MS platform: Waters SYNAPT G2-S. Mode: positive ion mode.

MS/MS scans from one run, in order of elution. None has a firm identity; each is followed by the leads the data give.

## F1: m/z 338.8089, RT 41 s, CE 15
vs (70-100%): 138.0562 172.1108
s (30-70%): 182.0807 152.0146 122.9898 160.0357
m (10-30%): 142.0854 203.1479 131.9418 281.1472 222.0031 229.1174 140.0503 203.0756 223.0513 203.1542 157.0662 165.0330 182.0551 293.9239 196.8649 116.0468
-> Low-mass fragments fit 138.0562 C7H8NO2+.

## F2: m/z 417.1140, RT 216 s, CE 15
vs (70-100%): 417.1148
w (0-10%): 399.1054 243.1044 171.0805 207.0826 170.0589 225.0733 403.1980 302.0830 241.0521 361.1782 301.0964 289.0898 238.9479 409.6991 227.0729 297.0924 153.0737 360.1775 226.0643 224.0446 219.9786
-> Formula candidates: C23H15F2N4O2+ 0.34; C17H25N2O6S2+ 0.14. Neutral losses: H2O to 399.1054.

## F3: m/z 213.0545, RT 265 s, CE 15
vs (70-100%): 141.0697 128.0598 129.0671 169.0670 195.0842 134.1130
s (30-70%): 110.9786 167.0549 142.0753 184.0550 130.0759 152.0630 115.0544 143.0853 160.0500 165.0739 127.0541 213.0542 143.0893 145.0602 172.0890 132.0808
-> Composition C13H9O3+; not identified further. Much of the strong signal is not assigned to this ion.

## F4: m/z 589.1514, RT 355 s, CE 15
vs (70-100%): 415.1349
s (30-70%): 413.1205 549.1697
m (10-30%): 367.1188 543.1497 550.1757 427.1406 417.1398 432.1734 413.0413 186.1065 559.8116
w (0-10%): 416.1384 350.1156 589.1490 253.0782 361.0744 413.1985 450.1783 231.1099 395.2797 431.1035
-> Neutral losses: CH2O2 to 543.1497, C6H8O6 to 413.1205.

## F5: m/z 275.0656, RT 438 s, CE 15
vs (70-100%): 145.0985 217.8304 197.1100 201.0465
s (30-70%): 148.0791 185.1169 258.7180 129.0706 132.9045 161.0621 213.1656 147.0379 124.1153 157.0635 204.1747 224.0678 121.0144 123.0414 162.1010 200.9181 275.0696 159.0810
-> No annotation.

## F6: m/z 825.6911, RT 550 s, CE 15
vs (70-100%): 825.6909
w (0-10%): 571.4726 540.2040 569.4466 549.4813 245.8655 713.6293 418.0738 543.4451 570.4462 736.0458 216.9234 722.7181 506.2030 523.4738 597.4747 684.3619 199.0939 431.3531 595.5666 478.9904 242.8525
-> Ion formula probably C51H94NaO6+. This spectrum alone may not be enough to confirm it. The spectrum may be mixed.

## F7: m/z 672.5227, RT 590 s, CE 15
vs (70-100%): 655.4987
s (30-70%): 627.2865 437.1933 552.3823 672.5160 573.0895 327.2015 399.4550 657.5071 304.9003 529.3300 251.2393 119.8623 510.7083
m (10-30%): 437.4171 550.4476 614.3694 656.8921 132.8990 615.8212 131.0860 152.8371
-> Neutral losses: NH3 to 655.4987. Low-mass fragments fit 131.0860 C10H11+.

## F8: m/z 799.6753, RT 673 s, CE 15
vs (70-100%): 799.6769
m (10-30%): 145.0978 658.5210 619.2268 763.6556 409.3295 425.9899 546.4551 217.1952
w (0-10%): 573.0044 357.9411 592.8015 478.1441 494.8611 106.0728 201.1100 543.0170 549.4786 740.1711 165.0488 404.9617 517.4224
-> Ion formula probably C49H92NaO6+. This ion alone may not settle the call.

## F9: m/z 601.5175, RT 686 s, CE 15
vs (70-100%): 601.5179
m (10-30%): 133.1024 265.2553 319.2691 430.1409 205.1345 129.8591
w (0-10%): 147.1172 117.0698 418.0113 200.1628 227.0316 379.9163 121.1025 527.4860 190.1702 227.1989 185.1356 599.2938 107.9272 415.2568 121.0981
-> Ion formula probably C39H69O4+. This spectrum alone may not be enough to confirm it.

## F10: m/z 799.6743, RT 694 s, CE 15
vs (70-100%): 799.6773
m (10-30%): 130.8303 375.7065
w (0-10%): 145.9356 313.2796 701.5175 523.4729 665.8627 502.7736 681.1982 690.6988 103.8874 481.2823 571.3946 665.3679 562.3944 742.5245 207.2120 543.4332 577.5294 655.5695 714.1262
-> Ion formula probably C49H92NaO6+. This ion alone may not settle the call. The spectrum may be mixed.

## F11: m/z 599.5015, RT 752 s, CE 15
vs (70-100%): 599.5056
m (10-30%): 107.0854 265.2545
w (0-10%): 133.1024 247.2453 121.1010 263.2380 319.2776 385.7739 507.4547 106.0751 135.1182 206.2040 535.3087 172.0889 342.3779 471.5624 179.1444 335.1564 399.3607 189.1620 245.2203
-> Ion formula probably C39H67O4+.

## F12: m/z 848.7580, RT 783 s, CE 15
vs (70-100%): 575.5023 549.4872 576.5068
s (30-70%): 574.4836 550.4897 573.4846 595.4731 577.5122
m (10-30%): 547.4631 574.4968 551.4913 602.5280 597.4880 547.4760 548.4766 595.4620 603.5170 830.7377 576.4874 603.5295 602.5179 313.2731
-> Ion formula probably C53H100NO6+. Likely class: Glycerolipids. The selected precursor is its M+2 isotope peak.
